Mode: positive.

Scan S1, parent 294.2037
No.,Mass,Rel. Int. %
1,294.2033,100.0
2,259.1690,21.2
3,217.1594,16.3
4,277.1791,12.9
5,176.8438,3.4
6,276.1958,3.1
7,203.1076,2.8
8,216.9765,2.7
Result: Composition C15H29NNaO3+; not identified further. This ion alone may not settle the call. Elutes at 530 s.

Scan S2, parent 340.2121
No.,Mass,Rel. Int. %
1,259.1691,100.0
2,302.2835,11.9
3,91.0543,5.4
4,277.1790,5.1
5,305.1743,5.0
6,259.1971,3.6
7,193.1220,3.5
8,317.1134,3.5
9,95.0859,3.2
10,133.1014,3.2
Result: Tentative composition C18H30NO5+. Confidence 0.73. Elutes at 591 s.
Peaks: 91.0543: C7H7+ | 259.1691: C17H23O2+ (loss of CH7NO3) | 277.1790: C17H25O3+ (loss of CH5NO2) | 305.1743: C18H25O4+ (loss of H2O + NH3)

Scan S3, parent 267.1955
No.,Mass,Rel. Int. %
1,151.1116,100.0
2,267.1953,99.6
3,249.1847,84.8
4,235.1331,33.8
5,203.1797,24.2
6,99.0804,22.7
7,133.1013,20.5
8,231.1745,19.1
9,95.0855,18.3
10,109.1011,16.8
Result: Likely formula C16H26O3 ([M+H]+, ion C16H27O3+). Confidence 0.77. Elutes at 565 s.
Peaks: 95.0855: C7H11+ (loss of C9H16O3) | 99.0804: C6H11O+ (loss of C10H16O2) | 109.1011: C8H13+ (loss of C8H14O3) | 133.1013: C10H13+ (loss of C6H14O3) | 151.1116: C10H15O+ (loss of C6H12O2) | 203.1797: C15H23+ (loss of CH2O2 + H2O) | 231.1745: C16H23O+ (loss of 2 H2O) | 249.1847: C16H25O2+ (loss of H2O) | 267.1953: C16H27O3+ (precursor)
Candidates for C16H26O3 [M+H]+, with the chance of each: 9-(5-propylfuran-2-yl)nonanoic acid, CCCc1ccc(CCCCCCCCC(=O)O)o1 0.23 | 5-Butyl-2-furanoctanoic acid, CCCCc1ccc(CCCCCCCC(=O)O)o1 0.13 | other 0.64

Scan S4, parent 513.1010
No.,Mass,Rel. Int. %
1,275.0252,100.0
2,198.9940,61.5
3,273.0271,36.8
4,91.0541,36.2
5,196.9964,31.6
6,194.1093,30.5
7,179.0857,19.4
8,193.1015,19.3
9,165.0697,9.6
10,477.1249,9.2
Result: By mass alone: 91.0541 C7H7+. Formula: undetermined. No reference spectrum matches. Elutes at 686 s.

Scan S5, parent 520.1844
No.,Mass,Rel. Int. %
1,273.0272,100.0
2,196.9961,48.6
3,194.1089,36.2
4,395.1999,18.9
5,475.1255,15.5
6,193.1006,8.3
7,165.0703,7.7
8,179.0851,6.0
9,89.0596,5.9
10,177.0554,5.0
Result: Neutral losses: C2H7N to 475.1255. By mass alone: 89.0596 C4H9O2+. Formula candidates: C29H27N3NaO5+ 0.12. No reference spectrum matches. Elutes at 657 s.

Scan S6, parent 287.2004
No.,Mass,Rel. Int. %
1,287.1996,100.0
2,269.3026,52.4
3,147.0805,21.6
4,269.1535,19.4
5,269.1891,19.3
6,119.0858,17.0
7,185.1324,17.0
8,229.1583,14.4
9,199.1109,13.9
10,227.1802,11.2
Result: Tentative composition C19H27O2+. Confidence 0.74. Elutes at 627 s.
Peaks: 119.0858: C9H11+ (loss of C10H16O2) | 147.0805: C10H11O+ (loss of C9H16O) | 185.1324: C14H17+ (loss of C5H10O2) | 199.1109: C14H15O+ (loss of C5H12O) | 227.1802: C17H23+ (loss of C2H4O2) | 229.1583: C16H21O+ (loss of C3H6O) | 269.1891: C19H25O+ (loss of H2O) | 287.1996: C19H27O2+ (precursor)

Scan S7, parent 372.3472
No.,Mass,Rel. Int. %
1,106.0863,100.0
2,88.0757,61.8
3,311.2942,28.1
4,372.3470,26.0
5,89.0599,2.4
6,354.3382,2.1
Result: [M+H]+ of C22H45NO3; probably N,N-bis(2-hydroxyethyl)octadecanamide, CCCCCCCCCCCCCCCCCC(=O)N(CCO)CCO or a near isomer. Confidence 0.77. Elutes at 682 s.
Peaks: 88.0757: C4H10NO+ | 106.0863: C4H12NO2+ | 311.2942: C20H39O2+ (loss of C2H7NO) | 372.3470: C22H46NO3+ (precursor)
Candidates for C22H45NO3 [M+H]+, with the chance of each: N,N-bis(2-hydroxyethyl)octadecanamide, CCCCCCCCCCCCCCCCCC(=O)N(CCO)CCO 0.77 | other 0.23

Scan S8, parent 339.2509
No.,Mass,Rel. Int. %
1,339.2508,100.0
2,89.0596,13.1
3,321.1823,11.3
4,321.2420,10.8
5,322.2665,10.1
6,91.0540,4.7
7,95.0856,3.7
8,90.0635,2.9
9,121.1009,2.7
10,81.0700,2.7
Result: By mass alone: 121.1009 C9H13+, 95.0856 C7H11+, 91.0540 C7H7+, 89.0596 C4H9O2+, 81.0700 C6H9+. Formula: undetermined. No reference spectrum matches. Elutes at 602 s.

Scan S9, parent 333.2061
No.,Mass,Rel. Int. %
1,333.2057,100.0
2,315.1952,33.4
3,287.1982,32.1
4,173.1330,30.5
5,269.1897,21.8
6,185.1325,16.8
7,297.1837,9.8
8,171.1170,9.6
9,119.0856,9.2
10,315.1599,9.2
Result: Likely formula C20H28O4 ([M+H]+, ion C20H29O4+). Confidence 0.71. Elutes at 572 s.
Peaks: 119.0856: C9H11+ | 171.1170: C13H15+ (loss of C7H14O4) | 173.1330: C13H17+ (loss of C7H12O4) | 185.1325: C14H17+ (loss of C6H12O4) | 269.1897: C19H25O+ (loss of CH2O2 + H2O) | 297.1837: C20H25O2+ (loss of 2 H2O) | 315.1952: C20H27O3+ (loss of H2O) | 333.2057: C20H29O4+ (precursor)

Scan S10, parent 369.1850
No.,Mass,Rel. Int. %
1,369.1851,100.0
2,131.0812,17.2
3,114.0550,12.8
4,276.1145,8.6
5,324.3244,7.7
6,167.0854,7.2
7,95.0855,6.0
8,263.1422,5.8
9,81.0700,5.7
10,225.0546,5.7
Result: Tentative composition C26H25O2+. A better scan would help confirm this. Confidence 0.77. Elutes at 659 s.
Peaks: 81.0700: C6H9+ | 95.0855: C7H11+ | 167.0854: C13H11+ | 263.1422: C19H19O+ (loss of C7H6O) | 276.1145: C19H16O2+• | 369.1851: C26H25O2+ (precursor)

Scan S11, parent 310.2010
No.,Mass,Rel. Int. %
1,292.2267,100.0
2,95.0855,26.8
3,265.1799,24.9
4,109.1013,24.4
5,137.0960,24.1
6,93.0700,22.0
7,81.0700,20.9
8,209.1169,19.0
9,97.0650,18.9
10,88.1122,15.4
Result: Tentative composition C17H28NO4+. Confidence 0.79. Elutes at 614 s.
Peaks: 81.0700: C6H9+ | 88.1122: C5H14N+ | 93.0700: C7H9+ | 95.0855: C7H11+ | 97.0650: C6H9O+ | 109.1013: C8H13+ | 137.0960: C9H13O+ (loss of C8H15NO3) | 209.1169: C12H17O3+ (loss of C5H11NO) | 265.1799: C16H25O3+ (loss of CH3NO)

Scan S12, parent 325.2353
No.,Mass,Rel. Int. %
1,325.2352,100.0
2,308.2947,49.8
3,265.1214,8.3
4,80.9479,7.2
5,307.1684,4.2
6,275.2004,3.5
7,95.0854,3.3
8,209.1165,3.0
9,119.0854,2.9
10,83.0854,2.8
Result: Tentative composition C17H34NaO4+. This ion alone may not settle the call. Elutes at 610 s.

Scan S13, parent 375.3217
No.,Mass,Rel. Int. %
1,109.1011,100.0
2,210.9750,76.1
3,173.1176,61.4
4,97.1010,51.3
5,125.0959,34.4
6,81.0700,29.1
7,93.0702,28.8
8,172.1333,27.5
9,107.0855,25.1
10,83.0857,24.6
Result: By mass alone: 173.1176 C9H17O3+, 172.1333 C9H18NO2+, 109.1011 C8H13+, 107.0855 C8H11+, 97.1010 C7H13+, 93.0702 C7H9+, 83.0857 C6H11+, 81.0700 C6H9+. Formula: undetermined. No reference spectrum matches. Elutes at 644 s.

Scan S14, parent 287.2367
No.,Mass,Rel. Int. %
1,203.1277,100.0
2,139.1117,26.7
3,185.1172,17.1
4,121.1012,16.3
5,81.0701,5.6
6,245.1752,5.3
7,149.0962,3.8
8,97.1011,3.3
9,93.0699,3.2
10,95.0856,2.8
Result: Composition C20H31O+; not identified further. Much of the strong signal is not assigned to this ion. Elutes at 648 s.

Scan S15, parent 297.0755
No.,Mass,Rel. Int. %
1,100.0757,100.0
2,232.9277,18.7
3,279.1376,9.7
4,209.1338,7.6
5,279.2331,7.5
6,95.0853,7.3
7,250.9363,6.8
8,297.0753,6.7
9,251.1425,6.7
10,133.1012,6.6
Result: By mass alone: 100.0757 C5H10NO+, 95.0853 C7H11+. Formula: undetermined. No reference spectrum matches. Elutes at 563 s.

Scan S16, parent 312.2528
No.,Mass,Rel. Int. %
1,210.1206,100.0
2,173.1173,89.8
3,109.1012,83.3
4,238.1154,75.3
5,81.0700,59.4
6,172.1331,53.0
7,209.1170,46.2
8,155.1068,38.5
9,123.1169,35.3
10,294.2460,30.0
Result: Tentative composition C18H34NO3+. Confidence 0.81. Elutes at 643 s.
Peaks: 81.0700: C6H9+ | 109.1012: C8H13+ | 123.1169: C9H15+ (loss of C9H19NO3) | 155.1068: C9H15O2+ (loss of C9H19NO) | 172.1331: C9H18NO2+ (loss of C9H16O) | 173.1173: C9H17O3+ (loss of C9H17N)

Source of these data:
Source given for the study: environmental samples
Acquired on: Q Exactive
Sample: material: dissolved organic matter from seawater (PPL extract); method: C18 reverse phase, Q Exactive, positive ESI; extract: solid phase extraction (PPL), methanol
Data set: Lab ETNP 2017 and 2018
Tags: DOM, marine metabolomes
MassIVE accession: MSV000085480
